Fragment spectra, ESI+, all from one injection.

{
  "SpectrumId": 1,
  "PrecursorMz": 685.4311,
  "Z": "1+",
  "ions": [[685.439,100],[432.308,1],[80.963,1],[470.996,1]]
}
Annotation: Ion formula C42H63NaO4P+; adduct and structure open. Another ion of the same compound would help confirm this. tR 229 s.

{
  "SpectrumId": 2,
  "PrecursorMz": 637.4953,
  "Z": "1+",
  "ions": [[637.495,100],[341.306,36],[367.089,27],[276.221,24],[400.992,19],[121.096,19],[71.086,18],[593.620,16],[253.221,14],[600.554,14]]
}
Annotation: Fragments with one fitting formula: 121.096 C4H13N2O2+, 71.086 C5H11+. tR 221 s.

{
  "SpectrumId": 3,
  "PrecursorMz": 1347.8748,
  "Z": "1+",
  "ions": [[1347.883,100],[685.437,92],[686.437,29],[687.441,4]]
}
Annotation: Ion formula C84H126NaO8P2+; adduct and structure open. Another ion of the same compound would help confirm this. Some main peaks are unassigned, so the spectrum may be mixed. tR 226 s.

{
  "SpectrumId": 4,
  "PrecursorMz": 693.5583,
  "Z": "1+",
  "ions": [[693.561,100,"C40H78NaO7+ (precursor)"],[60.079,7],[131.069,4,"C6H11O3+"],[205.190,3],[387.312,3,"C22H43O5+"],[298.277,3],[221.222,2],[568.539,2],[628.521,2],[658.543,2]]
}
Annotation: Likely formula C40H78O7 ([M+Na]+, ion C40H78NaO7+). A better scan would help confirm this. Confidence 0.74. tR 217 s.

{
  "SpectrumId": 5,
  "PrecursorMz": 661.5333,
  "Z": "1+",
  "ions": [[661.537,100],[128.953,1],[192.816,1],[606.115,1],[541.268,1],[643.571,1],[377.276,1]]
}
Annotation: Tentative composition C39H74NaO6+. A better scan would help confirm this. tR 219 s.

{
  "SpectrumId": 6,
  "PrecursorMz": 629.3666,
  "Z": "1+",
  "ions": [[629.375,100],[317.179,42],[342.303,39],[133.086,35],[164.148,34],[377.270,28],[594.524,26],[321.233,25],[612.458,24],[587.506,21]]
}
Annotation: Tentative composition C38H55NaO4P+. Another ion of the same compound would help confirm this. tR 211 s.

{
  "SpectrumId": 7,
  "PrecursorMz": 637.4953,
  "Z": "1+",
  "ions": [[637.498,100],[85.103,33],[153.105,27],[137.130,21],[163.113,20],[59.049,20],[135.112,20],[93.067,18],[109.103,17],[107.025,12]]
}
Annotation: Fragments with one fitting formula: 59.049 C3H7O+. tR 213 s.

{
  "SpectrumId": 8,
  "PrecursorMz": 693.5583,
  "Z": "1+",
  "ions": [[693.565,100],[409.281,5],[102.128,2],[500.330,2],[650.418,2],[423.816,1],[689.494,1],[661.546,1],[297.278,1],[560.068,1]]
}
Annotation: Tentative composition C40H78NaO7+. A better scan would help confirm this. tR 217 s.

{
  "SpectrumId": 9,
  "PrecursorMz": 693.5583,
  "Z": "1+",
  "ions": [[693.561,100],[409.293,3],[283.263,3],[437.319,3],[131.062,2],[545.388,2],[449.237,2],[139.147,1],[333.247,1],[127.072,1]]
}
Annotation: Tentative composition C40H78NaO7+. A better scan would help confirm this. tR 216 s.

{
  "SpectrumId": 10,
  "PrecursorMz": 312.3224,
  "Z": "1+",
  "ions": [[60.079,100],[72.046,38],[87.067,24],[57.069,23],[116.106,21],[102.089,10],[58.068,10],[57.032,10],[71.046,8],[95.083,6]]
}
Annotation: Ion formula C20H42NO+; adduct and structure open. A better scan would help confirm this. Some main peaks are unassigned, so the spectrum may be mixed. tR 211 s.

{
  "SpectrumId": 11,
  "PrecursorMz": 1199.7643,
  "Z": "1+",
  "ions": [[1199.760,100,"C73H108NaO12+ (precursor)"],[473.381,44],[699.394,24],[64.980,23],[782.436,12],[577.123,12],[354.337,11],[930.463,7],[1083.689,7,"C67H96NaO10+"],[574.421,6]]
}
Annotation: [M+Na]+ of C73H108O12; best candidate, uncertain: Antioxidant 1010, CC(C)(C)c1cc(CCC(=O)OCC(COC(=O)CCc2cc(C(C)(C)C)c(O)c(C(C)(C)C)c2)(COC(=O)CCc2cc(C(C)(C)C)c(O)c(C(C)(C)C)c2)COC(=O)CCc2cc(C(C)(C)C)c(O)c(C(C)(C)C)c2)cc(C(C)(C)C)c1O. A better scan would help confirm this. Confidence 0.64. tR 206 s.
Chance of each structure for C73H108O12 [M+Na]+: Antioxidant 1010, CC(C)(C)c1cc(CCC(=O)OCC(COC(=O)CCc2cc(C(C)(C)C)c(O)c(C(C)(C)C)c2)(COC(=O)CCc2cc(C(C)(C)C)c(O)c(C(C)(C)C)c2)COC(=O)CCc2cc(C(C)(C)C)c(O)c(C(C)(C)C)c2)cc(C(C)(C)C)c1O: 0.64; not listed: 0.36

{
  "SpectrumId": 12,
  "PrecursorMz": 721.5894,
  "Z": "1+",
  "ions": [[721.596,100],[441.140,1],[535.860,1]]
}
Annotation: Tentative composition C51H77O2+. A better scan would help confirm this. tR 206 s.

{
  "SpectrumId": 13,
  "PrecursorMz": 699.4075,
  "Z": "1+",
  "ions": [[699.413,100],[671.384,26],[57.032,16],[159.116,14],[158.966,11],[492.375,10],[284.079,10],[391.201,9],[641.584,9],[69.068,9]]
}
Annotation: Ranked ion formulas (unconfirmed): C42H56FN4O2S+ (81% of fragment height). tR 207 s.

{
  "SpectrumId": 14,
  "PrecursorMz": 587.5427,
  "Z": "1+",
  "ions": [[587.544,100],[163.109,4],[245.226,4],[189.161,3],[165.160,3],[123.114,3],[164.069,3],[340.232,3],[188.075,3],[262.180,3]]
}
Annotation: Tentative composition C36H72N2NaO2+. Another ion of the same compound would help confirm this. tR 209 s.

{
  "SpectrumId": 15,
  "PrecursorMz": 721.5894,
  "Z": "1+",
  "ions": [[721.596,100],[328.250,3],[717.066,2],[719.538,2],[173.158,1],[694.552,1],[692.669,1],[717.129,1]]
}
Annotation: Tentative composition C51H77O2+. A better scan would help confirm this. tR 208 s.

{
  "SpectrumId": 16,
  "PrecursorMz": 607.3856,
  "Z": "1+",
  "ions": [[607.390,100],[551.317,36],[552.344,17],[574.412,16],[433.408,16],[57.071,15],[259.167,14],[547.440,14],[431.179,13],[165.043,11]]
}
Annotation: Tentative composition C38H56O4P+. A better scan would help confirm this. tR 211 s.

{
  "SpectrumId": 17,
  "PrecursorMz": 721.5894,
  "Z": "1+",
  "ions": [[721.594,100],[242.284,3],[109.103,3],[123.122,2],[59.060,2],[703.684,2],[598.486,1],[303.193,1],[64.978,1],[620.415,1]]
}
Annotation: Fragments with one fitting formula: 59.060 C2H7N2+. tR 222 s.

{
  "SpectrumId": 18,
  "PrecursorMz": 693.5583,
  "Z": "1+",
  "ions": [[693.562,100,"C40H78NaO7+ (precursor)"],[57.034,34,"C3H5O+"],[75.044,33,"C3H7O2+"],[409.290,20,"C22H42NaO5+"],[131.070,18,"C6H11O3+"],[57.069,14,"C4H9+"],[437.322,13,"C24H46NaO5+"],[71.086,12,"C5H11+"],[97.100,11,"C7H13+"],[85.102,9,"C6H13+"]]
}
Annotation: Likely formula C40H78O7 ([M+Na]+, ion C40H78NaO7+). Confidence 0.76. tR 216 s.

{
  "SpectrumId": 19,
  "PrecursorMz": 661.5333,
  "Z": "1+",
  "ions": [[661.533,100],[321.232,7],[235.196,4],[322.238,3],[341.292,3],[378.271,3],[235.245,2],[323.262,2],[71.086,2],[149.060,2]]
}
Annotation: Tentative composition C39H74NaO6+. A better scan would help confirm this. tR 220 s.

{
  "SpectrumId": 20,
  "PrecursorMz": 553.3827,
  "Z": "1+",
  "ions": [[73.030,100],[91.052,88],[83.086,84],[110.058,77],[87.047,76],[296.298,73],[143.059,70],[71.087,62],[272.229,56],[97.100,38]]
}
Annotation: Tentative composition C33H54NaO5+. A better scan would help confirm this. Some main peaks are unassigned, so the spectrum may be mixed. tR 214 s.

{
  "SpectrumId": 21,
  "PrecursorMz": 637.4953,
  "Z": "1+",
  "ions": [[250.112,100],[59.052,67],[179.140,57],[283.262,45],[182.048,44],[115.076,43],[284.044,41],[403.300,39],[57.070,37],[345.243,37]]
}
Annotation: Fragments with one fitting formula: 115.076 C6H11O2+, 57.070 C4H9+. tR 221 s.

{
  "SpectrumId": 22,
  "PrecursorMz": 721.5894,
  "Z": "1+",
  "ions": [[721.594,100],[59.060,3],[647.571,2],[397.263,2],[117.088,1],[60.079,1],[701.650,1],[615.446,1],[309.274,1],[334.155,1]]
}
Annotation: Fragments with one fitting formula: 60.079 C3H10N+, 59.060 C2H7N2+. tR 222 s.

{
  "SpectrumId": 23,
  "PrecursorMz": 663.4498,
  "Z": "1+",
  "ions": [[663.456,100,"C42H64O4P+ (precursor)"],[607.393,10,"C38H56O4P+ (C4H8 lost)"],[551.321,5,"C34H48O4P+"],[608.388,5],[495.255,4],[552.325,2],[439.202,2,"C26H32O4P+"],[57.068,2,"C4H9+"],[582.243,1],[99.051,1]]
}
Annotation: Likely formula C42H63O4P ([M+H]+, ion C42H64O4P+). A better scan would help confirm this. Confidence 0.88. tR 227 s.
Chance of each structure for C42H63O4P [M+H]+: Tris(2,4-di-tert-butylphenyl)phosphate, CC(C)(C)c1ccc(OP(=O)(Oc2ccc(C(C)(C)C)cc2C(C)(C)C)Oc2ccc(C(C)(C)C)cc2C(C)(C)C)c(C(C)(C)C)c1: 0.42; tris(2,5-ditert-butylphenyl) phosphate, CC(C)(C)c1ccc(C(C)(C)C)c(OP(=O)(Oc2cc(C(C)(C)C)ccc2C(C)(C)C)Oc2cc(C(C)(C)C)ccc2C(C)(C)C)c1: 0.03; not listed: 0.55

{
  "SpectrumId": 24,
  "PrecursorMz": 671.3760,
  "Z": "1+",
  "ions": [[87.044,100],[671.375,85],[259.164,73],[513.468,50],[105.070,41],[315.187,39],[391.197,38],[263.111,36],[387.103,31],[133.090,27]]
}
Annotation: Fragments with one fitting formula: 105.070 C8H9+, 87.044 C4H7O2+. tR 205 s.

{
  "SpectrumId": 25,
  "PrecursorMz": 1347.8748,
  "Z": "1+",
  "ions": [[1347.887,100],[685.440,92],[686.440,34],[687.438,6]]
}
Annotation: Ion formula C84H126NaO8P2+; adduct and structure open. Another ion of the same compound would help confirm this. Some main peaks are unassigned, so the spectrum may be mixed. tR 229 s.

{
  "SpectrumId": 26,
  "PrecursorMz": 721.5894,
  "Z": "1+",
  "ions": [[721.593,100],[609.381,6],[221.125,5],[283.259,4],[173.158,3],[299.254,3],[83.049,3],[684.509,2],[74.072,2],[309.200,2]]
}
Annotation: Tentative composition C51H77O2+. A better scan would help confirm this. tR 208 s.

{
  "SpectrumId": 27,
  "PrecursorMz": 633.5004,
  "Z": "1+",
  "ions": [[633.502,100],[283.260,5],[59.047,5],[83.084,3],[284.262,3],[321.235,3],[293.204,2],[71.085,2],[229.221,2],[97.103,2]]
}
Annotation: Fragments with one fitting formula: 83.084 C6H11+, 71.085 C5H11+. tR 213 s.

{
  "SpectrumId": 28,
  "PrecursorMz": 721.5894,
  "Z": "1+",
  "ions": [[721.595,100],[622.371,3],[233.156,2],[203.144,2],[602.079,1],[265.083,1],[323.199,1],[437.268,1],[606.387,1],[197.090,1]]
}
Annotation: Tentative composition C51H77O2+. A better scan would help confirm this. tR 206 s.

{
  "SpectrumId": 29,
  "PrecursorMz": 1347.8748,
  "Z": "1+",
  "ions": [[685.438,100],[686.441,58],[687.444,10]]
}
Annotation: Ion formula C84H126NaO8P2+; adduct and structure open. Another ion of the same compound would help confirm this. Some main peaks are unassigned, so the spectrum may be mixed. tR 226 s.

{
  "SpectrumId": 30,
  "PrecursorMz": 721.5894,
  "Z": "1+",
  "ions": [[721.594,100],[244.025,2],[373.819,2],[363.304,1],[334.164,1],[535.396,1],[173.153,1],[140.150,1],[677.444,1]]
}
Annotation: Tentative composition C51H77O2+. A better scan would help confirm this. tR 208 s.

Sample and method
Organism or sample type: Antarctic bacteria
Instrument: Agilent QTOF
Study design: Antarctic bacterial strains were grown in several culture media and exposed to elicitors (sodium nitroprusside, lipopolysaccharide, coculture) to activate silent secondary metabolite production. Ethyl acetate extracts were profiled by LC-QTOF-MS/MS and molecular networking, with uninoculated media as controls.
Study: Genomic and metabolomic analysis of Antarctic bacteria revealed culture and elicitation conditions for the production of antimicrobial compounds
Keywords: Metabolome, Antarctic, Bacteria
Accession: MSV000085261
